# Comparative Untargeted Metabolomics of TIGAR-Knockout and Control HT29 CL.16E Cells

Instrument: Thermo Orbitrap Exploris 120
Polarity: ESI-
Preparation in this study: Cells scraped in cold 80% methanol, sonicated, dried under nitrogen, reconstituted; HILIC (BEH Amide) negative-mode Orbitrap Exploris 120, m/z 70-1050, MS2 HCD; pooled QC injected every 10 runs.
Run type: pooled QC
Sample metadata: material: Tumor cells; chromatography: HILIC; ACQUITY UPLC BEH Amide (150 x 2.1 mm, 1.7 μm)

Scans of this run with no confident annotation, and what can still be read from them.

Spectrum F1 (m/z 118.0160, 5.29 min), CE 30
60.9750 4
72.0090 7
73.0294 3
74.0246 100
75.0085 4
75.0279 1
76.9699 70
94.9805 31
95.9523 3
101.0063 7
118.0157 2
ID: Low-mass fragments fit 74.0246 C2H4NO2-, 72.0090 C2H2NO2-. Formula: undetermined. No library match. The spectrum may be mixed.

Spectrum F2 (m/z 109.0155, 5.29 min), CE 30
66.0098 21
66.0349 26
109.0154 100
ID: Likely formula C3H2N4O ([M-H]-, ion C3HN4O-).

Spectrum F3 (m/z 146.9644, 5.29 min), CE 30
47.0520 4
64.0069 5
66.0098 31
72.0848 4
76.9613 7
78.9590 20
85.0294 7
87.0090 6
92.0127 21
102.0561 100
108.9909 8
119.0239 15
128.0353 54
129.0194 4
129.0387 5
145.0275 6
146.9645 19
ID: Formula: undetermined. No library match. The spectrum may be mixed.

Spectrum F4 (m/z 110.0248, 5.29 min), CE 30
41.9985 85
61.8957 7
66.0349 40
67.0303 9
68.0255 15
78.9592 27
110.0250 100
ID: Losses from the precursor: CO2 to 66.0349. Low-mass fragments fit 68.0255 C2H2N3-, 66.0349 C4H4N-. Formula: undetermined. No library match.

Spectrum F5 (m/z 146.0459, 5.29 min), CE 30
41.9985 1
57.0346 2
59.0137 2
66.0098 10
68.9957 5
71.0503 2
73.0407 2
74.0247 4
74.9643 8
76.9614 4
84.0453 1
85.0296 3
87.0088 5 C3H3O3- (C2H5NO lost)
92.0130 4
101.0244 2
101.0608 1
102.0561 100 C4H8NO2- (CO2 lost)
103.0597 2
108.9908 7
117.0209 1
118.0163 2
118.0294 2
119.0241 4
128.0354 56 C5H6NO3- (H2O lost)
129.0192 2
129.0388 2
146.0462 48 C5H8NO4- (precursor)
ID: [M-H]- of C5H9NO4; best candidate, uncertain: glutamic acid, NC(CCC(=O)O)C(=O)O.
Structure candidates for C5H9NO4 [M-H]-, most likely first: glutamic acid, NC(CCC(=O)O)C(=O)O 58%; threo-beta-Methylaspartic acid, CC(C(=O)O)C(N)C(=O)O 6%; 2-hydroxyglutaramic acid, NC(=O)CCC(O)C(=O)O 4%; other 32%

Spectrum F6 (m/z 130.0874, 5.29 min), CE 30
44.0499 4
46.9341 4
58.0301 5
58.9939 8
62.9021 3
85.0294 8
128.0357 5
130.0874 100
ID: The ion is C6H12NO2-.

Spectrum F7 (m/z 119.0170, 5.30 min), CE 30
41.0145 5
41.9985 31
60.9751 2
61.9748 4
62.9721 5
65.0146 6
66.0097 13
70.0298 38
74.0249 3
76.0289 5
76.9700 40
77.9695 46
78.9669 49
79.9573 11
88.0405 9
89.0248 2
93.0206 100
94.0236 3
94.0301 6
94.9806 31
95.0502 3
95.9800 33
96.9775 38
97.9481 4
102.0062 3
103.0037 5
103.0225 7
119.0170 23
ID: Losses from the precursor: C3H6 to 76.9700. Formula: undetermined. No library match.

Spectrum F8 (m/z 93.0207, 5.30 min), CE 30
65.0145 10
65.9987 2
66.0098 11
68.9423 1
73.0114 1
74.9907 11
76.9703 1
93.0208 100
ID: Likely formula C3H2N4 ([M-H]-, ion C3HN4-).

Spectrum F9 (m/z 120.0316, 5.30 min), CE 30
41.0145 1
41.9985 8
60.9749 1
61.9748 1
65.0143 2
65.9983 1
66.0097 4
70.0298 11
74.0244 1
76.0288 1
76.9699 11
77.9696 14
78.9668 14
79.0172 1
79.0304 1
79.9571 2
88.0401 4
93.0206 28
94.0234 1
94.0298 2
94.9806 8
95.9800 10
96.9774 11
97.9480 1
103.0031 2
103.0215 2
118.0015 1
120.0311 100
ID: The ion is C4H2N5-.

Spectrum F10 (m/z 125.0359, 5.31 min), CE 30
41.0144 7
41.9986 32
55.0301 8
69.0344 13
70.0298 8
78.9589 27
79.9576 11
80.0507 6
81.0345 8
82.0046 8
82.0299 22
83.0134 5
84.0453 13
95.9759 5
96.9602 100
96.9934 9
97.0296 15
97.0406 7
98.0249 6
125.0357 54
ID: The ion is C5H5N2O2-. The spectrum may be mixed.

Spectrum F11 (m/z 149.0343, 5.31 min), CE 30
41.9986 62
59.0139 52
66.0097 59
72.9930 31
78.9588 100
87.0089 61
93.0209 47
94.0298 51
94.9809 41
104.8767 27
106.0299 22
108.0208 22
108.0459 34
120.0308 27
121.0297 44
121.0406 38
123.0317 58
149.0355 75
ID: Low-mass fragments fit 94.0298 C5H4NO-, 87.0089 C3H3O3-, 72.9930 C2HO3-, 59.0139 C2H3O2-. Formula: undetermined. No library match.

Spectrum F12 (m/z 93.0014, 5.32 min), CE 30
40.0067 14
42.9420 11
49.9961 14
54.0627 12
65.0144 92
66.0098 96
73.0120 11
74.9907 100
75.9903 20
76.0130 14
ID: Losses from the precursor: H2O to 74.9907. Formula: undetermined. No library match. The spectrum may be mixed.

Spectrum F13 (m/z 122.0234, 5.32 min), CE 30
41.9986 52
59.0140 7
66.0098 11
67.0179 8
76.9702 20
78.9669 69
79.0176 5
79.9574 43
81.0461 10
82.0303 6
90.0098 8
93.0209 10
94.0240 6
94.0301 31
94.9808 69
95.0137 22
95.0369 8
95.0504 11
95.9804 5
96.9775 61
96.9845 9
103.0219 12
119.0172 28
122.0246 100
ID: Low-mass fragments fit 95.0137 C5H3O2-, 94.0301 C5H4NO-, 82.0303 C4H4NO-, 59.0140 C2H3O2-. Formula: undetermined. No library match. The spectrum may be mixed.

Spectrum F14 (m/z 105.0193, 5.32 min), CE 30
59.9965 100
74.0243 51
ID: Best ion formula, uncertain: C3H5O4-. This ion alone may not settle the call.

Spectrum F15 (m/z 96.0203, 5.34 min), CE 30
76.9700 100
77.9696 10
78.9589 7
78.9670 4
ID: Reads as inorganic or metal-containing ion. A better scan would help confirm this. The spectrum may be mixed.

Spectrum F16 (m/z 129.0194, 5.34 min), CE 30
58.9938 20
68.9955 7
71.0143 6 C3H3O2- (C2H2O2 lost)
73.0298 8 C3H5O2- (C2O2 lost)
84.0455 5
85.0295 100 C4H5O2- (CO2 lost)
85.0661 4
99.9942 5
112.0403 6
129.0196 15 C5H5O4- (precursor)
ID: Best ion formula, uncertain: C5H5O4-. This ion alone may not settle the call.

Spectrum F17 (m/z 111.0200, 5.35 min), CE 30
41.0145 3
41.9985 36 CNO- (C3H3NO lost)
55.0189 2 C3H3O- (CN2O lost)
64.0067 1
65.9985 1
66.0349 10
67.0188 2
67.0301 5 C3H3N2- (CO2 lost)
68.0017 3
68.0141 2 C3H2NO- (HNCO lost)
68.0254 4
69.0092 1
78.9590 11
79.9573 1
80.9651 1
82.0299 3
83.0137 2
83.0502 1
84.0450 1
111.0199 100 C4H3N2O2- (precursor)
ID: Likely formula C4H4N2O2 ([M-H]-, ion C4H3N2O2-).
Structure candidates for C4H4N2O2 [M-H]-, most likely first: Uracil, O=c1cc[nH]c(=O)[nH]1 10%; 5-methylimidazole-2,4-dione, CC1=NC(=O)NC1=O 6%; other 84%

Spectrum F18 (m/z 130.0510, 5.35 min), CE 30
41.9986 10 CNO- (C4H8O2 lost)
58.0298 5 C2H4NO- (C3H4O2 lost)
58.9940 1
66.0349 1
68.0506 4
69.0348 1
70.0299 24 C3H4NO- (C2H4O2 lost)
71.0142 5 C3H3O2- (C2H5NO lost)
71.0252 9
72.0092 12 C2H2NO2- (C3H6O lost)
73.0297 3
84.0455 4
85.0297 8 C4H5O2- (CH3NO lost)
86.0248 1
87.0453 2
88.0402 1
95.0251 16
112.0408 3
113.0358 80
114.0198 90 C4H4NO3- (CH4 lost)
128.0354 23
130.0511 100 C5H8NO3- (precursor)
ID: The ion is C5H8NO3-. A better scan would help confirm this.

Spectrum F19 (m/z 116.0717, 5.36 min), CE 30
54.9075 8
59.0140 11 C2H3O2- (C3H7N lost)
60.9933 10
71.0139 51 C3H3O2- (C2H7N lost)
73.0293 37 C3H5O2- (C2H5N lost)
98.0248 12
99.9258 9
110.8413 9
116.0717 100 C5H10NO2- (precursor)
ID: Likely formula C5H11NO2 ([M-H]-, ion C5H10NO2-). The spectrum may be mixed.
